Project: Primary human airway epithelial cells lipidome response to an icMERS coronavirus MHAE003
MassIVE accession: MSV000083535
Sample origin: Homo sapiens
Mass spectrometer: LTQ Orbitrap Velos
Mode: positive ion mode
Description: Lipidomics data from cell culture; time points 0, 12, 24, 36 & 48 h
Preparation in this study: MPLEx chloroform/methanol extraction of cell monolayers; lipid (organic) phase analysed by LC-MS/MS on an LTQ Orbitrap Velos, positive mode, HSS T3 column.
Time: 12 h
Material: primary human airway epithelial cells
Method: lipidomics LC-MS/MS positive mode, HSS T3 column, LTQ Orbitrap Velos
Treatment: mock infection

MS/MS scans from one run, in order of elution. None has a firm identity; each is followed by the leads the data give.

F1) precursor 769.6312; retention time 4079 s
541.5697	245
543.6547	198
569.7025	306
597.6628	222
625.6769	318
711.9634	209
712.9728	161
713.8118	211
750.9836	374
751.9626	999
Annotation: Best ion formula, uncertain: C47H86NaO6+. This scan alone may not settle the call.

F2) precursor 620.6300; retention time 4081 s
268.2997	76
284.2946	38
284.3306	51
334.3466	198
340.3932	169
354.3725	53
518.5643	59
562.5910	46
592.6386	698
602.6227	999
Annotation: Likely inorganic or metal-containing ion. This scan alone may not settle the call.

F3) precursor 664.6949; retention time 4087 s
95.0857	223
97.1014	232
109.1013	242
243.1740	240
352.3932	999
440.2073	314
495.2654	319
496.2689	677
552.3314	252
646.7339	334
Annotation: Best ion formula, uncertain: C44H90NO2+. This scan alone may not settle the call.

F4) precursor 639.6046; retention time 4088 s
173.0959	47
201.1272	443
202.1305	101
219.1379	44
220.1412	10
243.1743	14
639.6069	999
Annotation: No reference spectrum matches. Ranked ion formulas (unconfirmed): C44H79O2+ (69% of fragment height); C39H79N2O4+ (100% of fragment height). The first would be C44H78O2 as [M+H]+. If C44H79O2+: peaks explained: 219.1379 C14H19O2+, 201.1272 C14H17O+, 173.0959 C12H13O+.

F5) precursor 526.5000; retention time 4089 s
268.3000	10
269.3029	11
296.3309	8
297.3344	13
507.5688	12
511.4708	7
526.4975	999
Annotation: Likely inorganic or metal-containing ion. This scan alone may not settle the call.

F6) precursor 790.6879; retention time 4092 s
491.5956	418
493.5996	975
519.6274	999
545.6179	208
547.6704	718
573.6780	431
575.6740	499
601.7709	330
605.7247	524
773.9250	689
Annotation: The ion is C49H92NO6+. This scan alone may not settle the call.

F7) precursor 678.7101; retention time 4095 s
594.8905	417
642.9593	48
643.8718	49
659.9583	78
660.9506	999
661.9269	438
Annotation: Likely inorganic or metal-containing ion. This scan alone may not settle the call.

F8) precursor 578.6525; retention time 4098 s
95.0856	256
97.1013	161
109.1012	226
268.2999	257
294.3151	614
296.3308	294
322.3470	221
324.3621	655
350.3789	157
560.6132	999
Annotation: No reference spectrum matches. Formula: undetermined. Small ions: 109.1012 C8H13+, 97.1013 C7H13+, 95.0856 C7H11+.

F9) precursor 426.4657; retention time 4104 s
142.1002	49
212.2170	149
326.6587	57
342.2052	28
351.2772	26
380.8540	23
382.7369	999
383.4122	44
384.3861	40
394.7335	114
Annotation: The ion is C28H60NO+. This scan alone may not settle the call. Much of the strong signal is not assigned to this ion.

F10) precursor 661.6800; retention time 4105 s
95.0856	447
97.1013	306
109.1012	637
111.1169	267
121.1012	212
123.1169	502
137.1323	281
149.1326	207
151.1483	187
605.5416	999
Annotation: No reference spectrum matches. Formula: undetermined. Small ions: 151.1483 C11H19+, 149.1326 C11H17+, 137.1323 C10H17+, 123.1169 C9H15+, 121.1012 C9H13+, 111.1169 C8H15+, 109.1012 C8H13+, 97.1013 C7H13+, 95.0856 C7H11+.

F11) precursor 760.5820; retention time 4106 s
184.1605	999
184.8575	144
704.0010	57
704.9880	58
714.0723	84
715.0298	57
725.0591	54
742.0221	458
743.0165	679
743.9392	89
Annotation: Best ion formula, uncertain: C42H83NO8P+. Much of the strong signal is not assigned to this ion.

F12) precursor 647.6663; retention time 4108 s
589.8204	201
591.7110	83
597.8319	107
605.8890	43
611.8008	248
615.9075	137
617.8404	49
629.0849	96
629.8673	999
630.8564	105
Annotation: Best ion formula, uncertain: C44H87O2+. This scan alone may not settle the call.

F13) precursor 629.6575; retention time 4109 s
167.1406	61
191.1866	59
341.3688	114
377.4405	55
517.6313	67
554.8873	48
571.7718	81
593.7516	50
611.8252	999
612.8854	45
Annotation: Best ion formula, uncertain: C44H85O+. This scan alone may not settle the call.

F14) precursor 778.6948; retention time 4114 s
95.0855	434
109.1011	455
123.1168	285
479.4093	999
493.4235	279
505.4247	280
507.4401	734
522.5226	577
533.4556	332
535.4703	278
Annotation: Best ion formula, uncertain: C48H92NO6+. This scan alone may not settle the call.
Peak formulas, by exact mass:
95.0855 C7H11+
109.1011 C8H13+
123.1168 C9H15+
479.4093 C30H55O4+
493.4235 C31H57O4+
505.4247 C32H57O4+
507.4401 C32H59O4+
522.5226 C34H68NO2+
533.4556 C34H61O4+
535.4703 C34H63O4+

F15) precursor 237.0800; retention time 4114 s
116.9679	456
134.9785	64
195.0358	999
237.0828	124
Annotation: Likely calcium adduct ion: CaC8H21O3S+.

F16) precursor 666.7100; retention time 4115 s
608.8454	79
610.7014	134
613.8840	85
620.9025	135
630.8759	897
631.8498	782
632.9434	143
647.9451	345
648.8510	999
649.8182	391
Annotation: Best ion formula, uncertain: C44H92NO2+. This scan alone may not settle the call.

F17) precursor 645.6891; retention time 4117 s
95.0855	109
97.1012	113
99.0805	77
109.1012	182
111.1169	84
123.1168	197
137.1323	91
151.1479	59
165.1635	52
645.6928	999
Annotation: Best ion formula, uncertain: C45H89O+.
Peak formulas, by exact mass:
95.0855 C7H11+
97.1012 C7H13+
99.0805 C6H11O+
109.1012 C8H13+
111.1169 C8H15+
123.1168 C9H15+
137.1323 C10H17+
151.1479 C11H19+
165.1635 C12H21+
645.6928 C45H89O+ precursor

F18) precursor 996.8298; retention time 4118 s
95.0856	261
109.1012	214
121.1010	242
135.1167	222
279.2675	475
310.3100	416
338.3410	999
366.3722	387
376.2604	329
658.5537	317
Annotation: C59H115NO8P+; most likely C59H114NO8P as [M+H]+. No structure assigned.
Chance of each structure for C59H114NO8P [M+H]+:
CCCCCCCCC=CCCCCCCCC(=O)OC(COC=CCCCCCCCCCCCCCCCC)COP(=O)(O)OCCNC(=O)CCCCCCCCCCCCCCCCC (21%)
none of these (79%)
Peak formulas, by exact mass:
95.0856 C7H11+
109.1012 C8H13+
121.1010 C9H13+
135.1167 C10H15+
279.2675 C19H35O+
310.3100 C20H40NO+
338.3410 C22H44NO+
366.3722 C24H48NO+
376.2604 C19H39NO4P+
658.5537 C38H77NO5P+

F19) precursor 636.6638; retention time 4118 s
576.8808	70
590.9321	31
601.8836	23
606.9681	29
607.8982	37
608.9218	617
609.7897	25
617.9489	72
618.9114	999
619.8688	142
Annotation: The ion is C42H86NO2+. This scan alone may not settle the call.

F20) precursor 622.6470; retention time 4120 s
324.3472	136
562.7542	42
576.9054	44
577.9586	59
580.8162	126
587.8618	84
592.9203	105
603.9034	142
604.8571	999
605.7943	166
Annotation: Best ion formula, uncertain: C41H84NO2+. This scan alone may not settle the call.

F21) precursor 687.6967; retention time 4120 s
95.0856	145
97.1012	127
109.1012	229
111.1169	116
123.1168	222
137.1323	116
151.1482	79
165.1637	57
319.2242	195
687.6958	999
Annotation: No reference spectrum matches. Formula: undetermined. Small ions: 165.1637 C12H21+, 151.1482 C11H19+, 137.1323 C10H17+, 123.1168 C9H15+, 111.1169 C8H15+, 109.1012 C8H13+, 97.1012 C7H13+, 95.0856 C7H11+.

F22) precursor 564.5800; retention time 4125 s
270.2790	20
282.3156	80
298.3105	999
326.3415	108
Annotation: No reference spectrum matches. Ranked ion formulas (unconfirmed): C36H74N3O+ (100% of fragment height).

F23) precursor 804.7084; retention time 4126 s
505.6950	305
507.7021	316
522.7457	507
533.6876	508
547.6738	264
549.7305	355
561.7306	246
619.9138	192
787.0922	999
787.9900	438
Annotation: The ion is C50H94NO6+. This scan alone may not settle the call.

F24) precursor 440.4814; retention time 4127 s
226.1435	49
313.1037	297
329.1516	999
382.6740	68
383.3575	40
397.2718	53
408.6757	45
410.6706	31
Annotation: Best ion formula, uncertain: C29H62NO+.

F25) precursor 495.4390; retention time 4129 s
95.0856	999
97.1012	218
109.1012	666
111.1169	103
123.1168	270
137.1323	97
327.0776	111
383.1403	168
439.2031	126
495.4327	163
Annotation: Best ion formula, uncertain: C31H59O4+.
Peak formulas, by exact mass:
95.0856 C7H11+
97.1012 C7H13+
109.1012 C8H13+
111.1169 C8H15+
123.1168 C9H15+
137.1323 C10H17+

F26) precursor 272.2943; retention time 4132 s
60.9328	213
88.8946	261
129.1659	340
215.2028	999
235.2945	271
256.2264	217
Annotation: Best ion formula, uncertain: C17H38NO+. Much of the strong signal is not assigned to this ion.

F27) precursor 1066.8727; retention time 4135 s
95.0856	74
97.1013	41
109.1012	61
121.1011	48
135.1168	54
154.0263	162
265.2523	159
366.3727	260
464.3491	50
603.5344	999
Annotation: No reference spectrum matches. Formula: undetermined. Small ions: 135.1168 C10H15+, 109.1012 C8H13+, 95.0856 C7H11+.

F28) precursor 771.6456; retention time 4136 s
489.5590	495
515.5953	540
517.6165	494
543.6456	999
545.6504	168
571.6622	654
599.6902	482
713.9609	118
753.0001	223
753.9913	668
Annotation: The ion is C47H88NaO6+. This scan alone may not settle the call.

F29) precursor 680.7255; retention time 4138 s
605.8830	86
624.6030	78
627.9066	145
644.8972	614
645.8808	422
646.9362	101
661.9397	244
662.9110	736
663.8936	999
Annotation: Likely inorganic or metal-containing ion.

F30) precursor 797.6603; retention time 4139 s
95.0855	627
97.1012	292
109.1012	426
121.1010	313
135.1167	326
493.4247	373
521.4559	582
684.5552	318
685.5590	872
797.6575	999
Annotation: The ion is C49H90NaO6+.
Peak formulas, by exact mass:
95.0855 C7H11+
97.1012 C7H13+
109.1012 C8H13+
121.1010 C9H13+
135.1167 C10H15+
797.6575 C49H90NaO6+ precursor

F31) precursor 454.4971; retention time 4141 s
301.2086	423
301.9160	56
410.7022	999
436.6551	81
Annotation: Best ion formula, uncertain: C30H64NO+.

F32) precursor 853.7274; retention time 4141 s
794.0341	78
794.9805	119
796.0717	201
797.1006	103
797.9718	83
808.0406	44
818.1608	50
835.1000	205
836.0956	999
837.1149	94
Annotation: Best ion formula, uncertain: C55H97O6+. This scan alone may not settle the call.

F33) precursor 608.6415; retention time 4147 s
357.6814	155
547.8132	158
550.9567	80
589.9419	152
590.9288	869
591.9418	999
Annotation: Likely inorganic or metal-containing ion. This scan alone may not settle the call.

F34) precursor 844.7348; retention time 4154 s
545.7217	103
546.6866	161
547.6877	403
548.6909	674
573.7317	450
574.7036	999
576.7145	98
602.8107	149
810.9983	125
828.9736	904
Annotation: The ion is C53H98NO6+. This scan alone may not settle the call.
